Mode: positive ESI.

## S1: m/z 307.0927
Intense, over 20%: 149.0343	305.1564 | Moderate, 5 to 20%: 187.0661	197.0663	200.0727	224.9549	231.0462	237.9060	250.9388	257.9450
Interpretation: Ion formula probably C12H16N2NaO6+. This ion alone may not settle the call. Much of the strong signal is not assigned to this ion. Eluted at 180 s.

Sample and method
Source given for the study: Scleractinia
Mass spectrometer: maXis
Preparation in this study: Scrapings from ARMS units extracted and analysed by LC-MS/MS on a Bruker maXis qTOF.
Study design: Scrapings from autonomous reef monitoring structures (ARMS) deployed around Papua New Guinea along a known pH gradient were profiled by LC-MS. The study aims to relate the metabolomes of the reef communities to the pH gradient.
Sample: setting: coral reef with pH gradient, Papua New Guinea; material: ARMS unit scrapings; method: maXis qTOF LC-MS
Dataset: Papua New Guinea pH gradient ARMS
